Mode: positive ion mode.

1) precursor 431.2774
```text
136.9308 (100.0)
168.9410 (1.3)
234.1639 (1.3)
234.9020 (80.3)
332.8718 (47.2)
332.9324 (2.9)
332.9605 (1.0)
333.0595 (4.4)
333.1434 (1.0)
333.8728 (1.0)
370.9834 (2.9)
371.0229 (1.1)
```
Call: The ion is C24H40NaO5+. A better scan would help confirm this. Some main peaks are unassigned, so the spectrum may be mixed. Retention time: 24 s.

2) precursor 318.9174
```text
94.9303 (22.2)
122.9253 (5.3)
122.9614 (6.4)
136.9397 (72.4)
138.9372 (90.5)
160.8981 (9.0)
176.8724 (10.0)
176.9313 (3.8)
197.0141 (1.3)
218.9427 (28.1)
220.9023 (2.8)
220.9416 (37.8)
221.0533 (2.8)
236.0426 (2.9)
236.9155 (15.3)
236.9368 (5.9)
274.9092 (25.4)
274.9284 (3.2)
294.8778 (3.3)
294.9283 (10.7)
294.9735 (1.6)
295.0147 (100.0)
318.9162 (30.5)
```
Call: Likely inorganic or metal-containing ion. Retention time: 27 s.

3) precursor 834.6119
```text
337.2538 (4.5) <C24H33O+>
355.2622 (45.6) <C24H35O2+>
373.2721 (51.3) <C24H37O3+>
391.2856 (8.4) <C24H39O4+>
396.1112 (1.4)
409.1564 (1.1)
416.3304 (1.1)
420.2494 (4.0)
425.1360 (14.1)
426.1407 (9.3) <C19H24NO10+>
426.3196 (50.2) <C24H44NO5+>
427.1341 (1.1)
453.1659 (53.2)
454.1686 (1.1)
455.1696 (1.6)
469.1607 (36.3)
469.2322 (8.6)
763.5563 (1.2)
799.5681 (10.1) <C48H79O9+ loss of H2O + NH3>
817.5786 (100.0) <C48H81O10+ loss of NH3>
834.6073 (73.0) <C48H84NO10+ (precursor)>
```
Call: [2M+NH4]+ of C24H40O5; probably cholic acid, CC(CCC(=O)O)C1CCC2C3C(O)CC4CC(O)CCC4(C)C3CC(O)C12C or a near isomer. This ion alone may not settle the call. Retention time: 32 s.

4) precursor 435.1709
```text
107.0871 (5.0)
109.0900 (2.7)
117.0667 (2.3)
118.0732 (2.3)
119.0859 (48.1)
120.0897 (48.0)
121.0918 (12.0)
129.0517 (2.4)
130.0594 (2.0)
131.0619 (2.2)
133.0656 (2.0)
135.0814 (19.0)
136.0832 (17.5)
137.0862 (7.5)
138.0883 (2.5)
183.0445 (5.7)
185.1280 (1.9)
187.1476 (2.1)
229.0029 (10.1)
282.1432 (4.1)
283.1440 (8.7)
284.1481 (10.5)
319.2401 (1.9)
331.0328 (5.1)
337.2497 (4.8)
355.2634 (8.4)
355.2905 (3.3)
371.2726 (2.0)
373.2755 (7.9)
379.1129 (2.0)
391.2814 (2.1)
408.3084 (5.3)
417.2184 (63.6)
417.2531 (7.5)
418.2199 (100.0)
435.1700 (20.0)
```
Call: Small ions: 135.0814 C9H11O+, 119.0859 C9H11+. No confident formula. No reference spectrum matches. Retention time: 35 s.

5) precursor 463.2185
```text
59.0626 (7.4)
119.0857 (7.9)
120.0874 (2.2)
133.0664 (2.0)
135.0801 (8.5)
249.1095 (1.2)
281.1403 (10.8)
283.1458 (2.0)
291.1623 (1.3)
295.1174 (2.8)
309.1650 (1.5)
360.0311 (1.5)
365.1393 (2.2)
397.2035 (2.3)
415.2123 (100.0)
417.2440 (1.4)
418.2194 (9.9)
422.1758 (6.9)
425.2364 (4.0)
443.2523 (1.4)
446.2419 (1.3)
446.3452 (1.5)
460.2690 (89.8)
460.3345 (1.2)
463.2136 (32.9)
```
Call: Neutral losses: CH4S to 415.2123. Small ions: 119.0857 C9H11+. No confident formula. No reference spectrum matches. Retention time: 55 s.

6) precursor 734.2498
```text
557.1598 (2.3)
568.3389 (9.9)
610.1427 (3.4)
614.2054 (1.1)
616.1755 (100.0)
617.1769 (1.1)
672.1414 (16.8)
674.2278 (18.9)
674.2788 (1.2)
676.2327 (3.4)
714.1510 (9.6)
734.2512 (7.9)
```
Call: Neutral losses: C2H4O2 to 674.2278. No confident formula. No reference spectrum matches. Retention time: 68 s.

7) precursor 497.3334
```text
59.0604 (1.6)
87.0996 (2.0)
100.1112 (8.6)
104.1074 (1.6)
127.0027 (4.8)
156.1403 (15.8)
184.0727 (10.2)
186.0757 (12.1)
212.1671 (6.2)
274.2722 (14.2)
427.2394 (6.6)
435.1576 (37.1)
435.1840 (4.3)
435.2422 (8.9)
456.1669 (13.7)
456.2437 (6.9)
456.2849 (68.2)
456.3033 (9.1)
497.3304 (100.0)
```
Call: Small ions: 127.0027 C5H3O4+, 100.1112 C6H14N+. No confident formula. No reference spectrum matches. Retention time: 69 s.

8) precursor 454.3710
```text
57.0702 (1.2)
71.0869 (1.2)
89.0590 (7.3) <C4H9O2+>
89.0755 (3.1)
101.0591 (6.3) <C5H9O2+>
133.0849 (23.6) <C6H13O3+>
151.0982 (1.7)
177.1116 (10.6) <C8H17O4+>
184.0687 (3.7)
239.1529 (2.8)
243.2459 (1.4)
283.1746 (79.9) <C12H27O7+ loss of C11H25N>
313.2701 (12.1)
339.2852 (2.5)
349.3007 (1.7)
409.2886 (3.7)
437.3485 (61.1) <C23H49O7+ loss of NH3>
437.3817 (7.6)
446.2056 (1.9)
454.3739 (100.0) <C23H52NO7+ (precursor)>
```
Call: Tentatively CCCCCCCCCCCOCCOCCOCCOCCOCCOCCO or a related isomer (C23H48O7, [M+NH4]+). Class: Organooxygen compounds. Retention time: 86 s.
Chance of each structure for C23H48O7 [M+NH4]+: 0.39 CCCCCCCCCCCOCCOCCOCCOCCOCCOCCO; 0.03 CCCCCCCCCC(C)OCCOCCOCCOCCOCCOCCO (in silico); 0.58 something else

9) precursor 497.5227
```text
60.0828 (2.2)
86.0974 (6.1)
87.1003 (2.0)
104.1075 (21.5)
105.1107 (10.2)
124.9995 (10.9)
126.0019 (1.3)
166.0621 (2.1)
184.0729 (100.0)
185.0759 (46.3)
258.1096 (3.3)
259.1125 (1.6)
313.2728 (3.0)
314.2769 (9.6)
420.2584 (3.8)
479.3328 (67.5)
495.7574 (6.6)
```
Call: Small ions: 104.1075 C5H14NO+, 86.0974 C5H12N+. Commonly read as 104.1075 (choline), though other structures fit. No confident formula. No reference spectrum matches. Retention time: 96 s.

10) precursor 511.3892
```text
86.0973 (3.2)
104.1077 (19.3) <C5H14NO+>
105.1107 (5.0)
124.9994 (5.8)
184.0734 (100.0) <C5H15NO4P+>
185.0762 (25.6)
328.2923 (5.0)
434.2758 (2.2)
493.3482 (41.4)
509.7278 (3.7)
```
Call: Likely formula C25H52NO6P ([M+NH4]+, ion C25H56N2O6P+). Class: Glycerophospholipids. Retention time: 122 s.

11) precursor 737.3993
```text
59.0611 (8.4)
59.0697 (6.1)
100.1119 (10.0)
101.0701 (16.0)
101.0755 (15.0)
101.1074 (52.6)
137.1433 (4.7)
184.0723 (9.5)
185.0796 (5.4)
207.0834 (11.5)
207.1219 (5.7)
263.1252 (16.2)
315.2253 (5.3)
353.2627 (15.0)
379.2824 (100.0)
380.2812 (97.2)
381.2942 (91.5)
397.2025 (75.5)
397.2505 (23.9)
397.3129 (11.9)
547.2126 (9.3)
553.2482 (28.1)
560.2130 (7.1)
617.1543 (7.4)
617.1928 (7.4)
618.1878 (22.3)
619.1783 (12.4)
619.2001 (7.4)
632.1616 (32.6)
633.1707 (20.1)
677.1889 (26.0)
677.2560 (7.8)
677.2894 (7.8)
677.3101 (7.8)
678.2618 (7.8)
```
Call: Small ions: 101.1074 C5H13N2+, 101.0701 C4H9N2O+, 100.1119 C6H14N+, 59.0611 C2H7N2+. No confident formula. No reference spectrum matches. Retention time: 169 s.

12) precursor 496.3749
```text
62.0615 (2.5)
75.0470 (0.7)
89.0617 (0.9)
104.1075 (3.6) <C5H14NO+>
124.0135 (0.7)
125.0003 (3.1) <C2H6O4P+>
133.0870 (1.2)
155.0085 (1.1)
173.0231 (1.3)
184.0724 (53.7) <C5H15NO4P+>
283.1722 (7.0)
301.1420 (1.1)
313.2750 (0.8)
355.3620 (3.8)
394.2895 (0.7)
413.2632 (2.8)
414.2691 (24.4)
419.3521 (2.6)
453.3334 (22.5) <C23H50O6P+ loss of C2H5N>
461.3718 (3.7)
476.8280 (0.8)
478.3470 (27.4)
479.3867 (2.0)
479.4057 (1.0)
494.7433 (0.8)
496.3733 (100.0) <C25H55NO6P+ (precursor)>
```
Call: Ion formula probably C25H55NO6P+. Class: Glycerophospholipids. Retention time: 237 s.

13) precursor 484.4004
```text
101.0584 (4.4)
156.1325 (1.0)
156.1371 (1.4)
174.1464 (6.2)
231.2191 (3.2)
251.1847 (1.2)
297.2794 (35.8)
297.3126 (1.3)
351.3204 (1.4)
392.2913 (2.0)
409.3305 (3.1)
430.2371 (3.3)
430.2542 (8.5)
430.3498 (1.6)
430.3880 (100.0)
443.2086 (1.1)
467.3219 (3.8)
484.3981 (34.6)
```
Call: Formula candidates: C28H54NO5+ (score 0.65, explains 55%). Under C28H54NO5+: fragments: 430.3880 C25H52NO4+, 297.2794 C19H37O2+. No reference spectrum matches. Retention time: 245 s.

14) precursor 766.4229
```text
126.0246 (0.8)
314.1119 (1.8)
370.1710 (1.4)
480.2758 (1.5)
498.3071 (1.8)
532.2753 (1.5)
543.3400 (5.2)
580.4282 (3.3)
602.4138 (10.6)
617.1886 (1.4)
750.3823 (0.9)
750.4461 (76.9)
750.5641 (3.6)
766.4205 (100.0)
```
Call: Ion formula probably C44H61KN3O6+. This ion alone may not settle the call. Retention time: 259 s.

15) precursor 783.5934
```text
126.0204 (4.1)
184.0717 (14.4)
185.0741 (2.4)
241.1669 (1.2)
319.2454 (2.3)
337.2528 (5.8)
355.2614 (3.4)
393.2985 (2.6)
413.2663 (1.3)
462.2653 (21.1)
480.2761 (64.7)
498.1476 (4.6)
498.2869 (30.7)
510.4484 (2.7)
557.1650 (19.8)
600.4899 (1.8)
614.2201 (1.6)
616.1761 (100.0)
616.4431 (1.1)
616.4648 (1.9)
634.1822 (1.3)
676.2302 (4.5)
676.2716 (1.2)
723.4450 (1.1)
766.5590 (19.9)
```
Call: Ion formula probably C44H83N2O7S+. A better scan would help confirm this. Some main peaks are unassigned, so the spectrum may be mixed. Retention time: 265 s.

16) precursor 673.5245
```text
86.0970 (1.2)
125.0031 (2.4)
184.0726 (71.0) <C5H15NO4P+>
239.1418 (1.1)
334.2246 (0.8)
334.2419 (6.2)
335.1264 (2.3)
336.1328 (1.6)
336.3224 (1.6)
352.2518 (15.2)
360.3198 (2.8)
360.3327 (1.4)
361.3216 (1.4)
389.3350 (0.9)
391.2883 (1.4)
392.2864 (1.1)
463.0541 (1.9)
481.0634 (1.0)
518.3204 (3.4)
518.3900 (1.4)
520.1152 (4.1)
539.1371 (3.0)
541.4476 (1.1)
541.4689 (2.9)
558.4577 (4.3)
559.3550 (5.8)
559.4745 (4.8)
576.1641 (3.6)
576.3011 (4.5)
576.4130 (1.0)
576.4673 (19.0)
576.5016 (1.0)
605.3164 (1.4)
673.5267 (100.0) <C37H74N2O6P+ (precursor)>
```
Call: Likely formula C37H73N2O6P ([M+H]+, ion C37H74N2O6P+). Class: Sphingolipids. Retention time: 275 s.

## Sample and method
Source: Mus musculus
Preparation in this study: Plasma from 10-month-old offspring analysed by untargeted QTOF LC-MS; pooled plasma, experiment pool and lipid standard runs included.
Sample: treatment: maternal Mediterranean high-fat diet, no BPA; material: plasma; time: 10 months
Project: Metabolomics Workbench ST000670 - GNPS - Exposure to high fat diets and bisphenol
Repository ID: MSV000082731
